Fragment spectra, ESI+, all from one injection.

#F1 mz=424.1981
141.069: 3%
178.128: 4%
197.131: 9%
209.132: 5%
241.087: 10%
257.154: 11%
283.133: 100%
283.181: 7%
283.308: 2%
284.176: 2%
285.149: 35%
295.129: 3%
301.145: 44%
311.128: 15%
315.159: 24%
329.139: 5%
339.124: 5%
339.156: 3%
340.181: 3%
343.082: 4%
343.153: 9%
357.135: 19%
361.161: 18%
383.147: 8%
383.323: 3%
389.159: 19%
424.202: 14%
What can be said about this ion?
Likely metal adduct ion. Retention 110 s.

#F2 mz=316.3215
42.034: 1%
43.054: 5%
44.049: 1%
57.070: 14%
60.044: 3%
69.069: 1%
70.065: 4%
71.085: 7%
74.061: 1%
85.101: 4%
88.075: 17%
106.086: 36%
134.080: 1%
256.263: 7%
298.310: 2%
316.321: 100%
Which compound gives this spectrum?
C19H42NO2+; most likely C19H41NO2 as [M+H]+. No structure assigned. Class: Organonitrogen compounds. Retention 102 s.
Candidates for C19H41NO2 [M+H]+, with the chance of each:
  0.30 2-[2-hydroxyethyl(pentadecyl)amino]ethanol, CCCCCCCCCCCCCCCN(CCO)CCO
  0.70 other
Assigned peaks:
  43.054 C3H7+
  57.070 C4H9+
  60.044 C2H6NO+
  70.065 C4H8N+
  71.085 C5H11+
  85.101 C6H13+
  88.075 C4H10NO+
  106.086 C4H12NO2+
  256.263 C16H34NO+ (loss of C3H8O)
  298.310 C19H40NO+ (loss of H2O)
  316.321 C19H42NO2+ precursor

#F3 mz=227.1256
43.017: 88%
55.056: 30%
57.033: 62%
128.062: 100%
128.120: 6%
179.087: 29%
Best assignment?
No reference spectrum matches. No formula scored well. By mass alone: 57.033 C3H5O+, 43.017 C2H3O+. Retention 111 s.

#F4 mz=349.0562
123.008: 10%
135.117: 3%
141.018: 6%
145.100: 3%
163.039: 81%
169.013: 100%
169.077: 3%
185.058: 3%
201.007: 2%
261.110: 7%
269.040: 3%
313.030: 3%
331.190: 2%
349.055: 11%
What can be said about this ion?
C16H13O9+; most likely C16H12O9 as [M+H]+. No structure assigned. Retention 100 s.
Assigned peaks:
  141.018 C6H5O4+
  163.039 C9H7O3+ (loss of C7H6O6)
  169.013 C7H5O5+ (loss of C9H8O4)
  349.055 C16H13O9+ precursor

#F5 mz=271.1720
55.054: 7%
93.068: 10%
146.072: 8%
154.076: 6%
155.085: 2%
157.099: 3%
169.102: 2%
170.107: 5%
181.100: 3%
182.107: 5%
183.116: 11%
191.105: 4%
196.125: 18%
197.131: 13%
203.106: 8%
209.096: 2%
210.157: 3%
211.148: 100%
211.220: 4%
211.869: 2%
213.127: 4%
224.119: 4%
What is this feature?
Best ion formula, uncertain: C18H23O2+. Retention 116 s.
Assigned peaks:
  55.054 C4H7+
  183.116 C14H15+ (loss of C4H8O2)
  196.125 C15H16+•
  197.131 C15H17+ (loss of C3H6O2)
  203.106 C13H15O2+ (loss of C5H8)
  211.148 C16H19+ (loss of C2H4O2)

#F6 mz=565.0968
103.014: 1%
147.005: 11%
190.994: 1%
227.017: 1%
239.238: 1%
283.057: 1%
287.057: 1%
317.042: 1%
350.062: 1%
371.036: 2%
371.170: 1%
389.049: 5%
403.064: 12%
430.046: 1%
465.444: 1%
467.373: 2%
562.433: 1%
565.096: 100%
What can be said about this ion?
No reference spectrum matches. Formula candidates: C23H26NaO13S+ (79% of fragment height). Retention 102 s.

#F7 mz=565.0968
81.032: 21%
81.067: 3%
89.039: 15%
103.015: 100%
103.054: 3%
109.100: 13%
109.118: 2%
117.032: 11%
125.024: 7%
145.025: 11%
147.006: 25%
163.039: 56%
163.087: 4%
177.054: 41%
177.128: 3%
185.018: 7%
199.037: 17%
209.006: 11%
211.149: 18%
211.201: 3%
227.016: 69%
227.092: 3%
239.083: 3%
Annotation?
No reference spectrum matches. Formula candidates: C23H26NaO13S+ (92% of fragment height). By mass alone: 125.024 C6H5O3+, 89.039 C7H5+. Retention 102 s.

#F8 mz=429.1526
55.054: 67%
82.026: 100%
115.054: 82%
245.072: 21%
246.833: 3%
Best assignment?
Best ion formula, uncertain: C21H26NaO8+. A better scan would help confirm this. Retention 113 s.
Assigned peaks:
  55.054 C4H7+
  115.054 C9H7+

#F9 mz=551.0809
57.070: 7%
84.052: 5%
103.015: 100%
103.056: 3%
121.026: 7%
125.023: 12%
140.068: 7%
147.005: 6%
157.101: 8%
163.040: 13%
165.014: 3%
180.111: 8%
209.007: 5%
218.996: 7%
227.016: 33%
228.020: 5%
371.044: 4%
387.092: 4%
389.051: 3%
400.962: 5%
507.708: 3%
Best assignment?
Tentatively O=C(C=Cc1ccc(O)c(O)c1)OC1C=C(C(=O)O)OC(C(=O)O)C1OC(=O)C=Cc1ccc(O)c(O)c1 or a related isomer (C25H20O13, [M+Na]+). Retention 99 s.
Candidates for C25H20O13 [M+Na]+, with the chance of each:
  0.49 O=C(C=Cc1ccc(O)c(O)c1)OC1C=C(C(=O)O)OC(C(=O)O)C1OC(=O)C=Cc1ccc(O)c(O)c1
  0.51 other
Assigned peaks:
  57.070 C4H9+
  103.015 C5H4NaO+
  121.026 C5H6NaO2+
  125.023 C6H5O3+
  147.005 C6H4NaO3+
  157.101 C12H13+
  227.016 C7H8NaO7+

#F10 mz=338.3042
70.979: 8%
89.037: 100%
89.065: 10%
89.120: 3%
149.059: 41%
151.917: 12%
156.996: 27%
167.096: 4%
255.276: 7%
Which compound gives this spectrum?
Composition C19H41NNaO2+; not identified further. This ion alone may not settle the call. Retention 107 s.

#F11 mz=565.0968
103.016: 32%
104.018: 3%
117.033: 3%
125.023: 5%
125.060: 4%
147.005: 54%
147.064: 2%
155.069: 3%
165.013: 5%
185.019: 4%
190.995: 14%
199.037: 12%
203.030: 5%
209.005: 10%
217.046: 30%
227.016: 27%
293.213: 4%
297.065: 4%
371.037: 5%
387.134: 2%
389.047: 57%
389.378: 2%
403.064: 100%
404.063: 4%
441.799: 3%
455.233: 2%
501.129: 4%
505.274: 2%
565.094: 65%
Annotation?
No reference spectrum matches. Formula candidates: C15H27N4O15P2+ (95% of fragment height). Retention 101 s.

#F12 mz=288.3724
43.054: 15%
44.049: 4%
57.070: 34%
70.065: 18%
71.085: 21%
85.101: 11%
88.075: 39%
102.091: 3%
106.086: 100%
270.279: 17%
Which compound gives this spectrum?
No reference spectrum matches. No formula scored well. By mass alone: 88.075 C4H10NO+, 85.101 C6H13+, 71.085 C5H11+, 70.065 C4H8N+, 57.070 C4H9+, 43.054 C3H7+. Retention 97 s.

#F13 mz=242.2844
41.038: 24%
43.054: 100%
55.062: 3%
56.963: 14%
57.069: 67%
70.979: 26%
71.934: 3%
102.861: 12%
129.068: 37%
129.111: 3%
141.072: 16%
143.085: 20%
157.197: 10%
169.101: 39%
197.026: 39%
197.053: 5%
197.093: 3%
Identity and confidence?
Composition C16H36N+; not identified further. Some main peaks are unassigned, so the spectrum may be mixed. Retention 115 s.

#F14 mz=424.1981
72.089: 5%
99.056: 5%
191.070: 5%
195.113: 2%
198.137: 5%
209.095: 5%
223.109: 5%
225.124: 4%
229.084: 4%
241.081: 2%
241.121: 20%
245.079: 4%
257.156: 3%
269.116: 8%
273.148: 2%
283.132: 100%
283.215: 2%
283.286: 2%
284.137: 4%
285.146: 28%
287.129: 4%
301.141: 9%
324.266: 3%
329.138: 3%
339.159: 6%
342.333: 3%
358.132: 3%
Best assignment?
Likely metal adduct ion. Retention 110 s.

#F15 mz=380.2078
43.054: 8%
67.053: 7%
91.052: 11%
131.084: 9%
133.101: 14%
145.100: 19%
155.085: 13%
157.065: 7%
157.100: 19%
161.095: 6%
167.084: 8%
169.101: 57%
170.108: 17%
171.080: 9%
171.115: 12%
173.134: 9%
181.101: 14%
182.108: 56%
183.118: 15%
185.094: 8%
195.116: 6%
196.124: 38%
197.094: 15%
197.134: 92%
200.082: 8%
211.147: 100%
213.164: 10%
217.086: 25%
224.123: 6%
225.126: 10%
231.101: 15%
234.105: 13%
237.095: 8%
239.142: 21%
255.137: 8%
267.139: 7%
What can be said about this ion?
Best ion formula, uncertain: C20H30NO6+. Retention 116 s.
Assigned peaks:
  43.054 C3H7+
  67.053 C5H7+
  131.084 C10H11+
  133.101 C10H13+
  145.100 C11H13+
  155.085 C12H11+
  157.065 C11H9O+
  157.100 C12H13+
  161.095 C11H13O+
  167.084 C13H11+
  169.101 C13H13+
  170.108 C13H14+•
  171.080 C12H11O+
  181.101 C14H13+ (loss of C6H17NO6)
  182.108 C14H14+•
  195.116 C15H15+ (loss of C5H15NO6)
  196.124 C15H16+•
  197.094 C14H13O+ (loss of C6H17NO5)
  211.147 C16H19+ (loss of C4H11NO6)
  213.164 C16H21+ (loss of C4H9NO6)
  217.086 C13H13O3+ (loss of C7H17NO3)
  231.101 C14H15O3+ (loss of C6H15NO3)
  234.105 C17H14O+•
  239.142 C17H19O+ (loss of C3H11NO5)
  255.137 C17H19O2+ (loss of C3H11NO4)
  267.139 C18H19O2+ (loss of C2H11NO4)

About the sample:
Source: Thapsia garganica
Preparation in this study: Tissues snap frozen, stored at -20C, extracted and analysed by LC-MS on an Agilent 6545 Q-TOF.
Title: Thapsia Chemical Defense
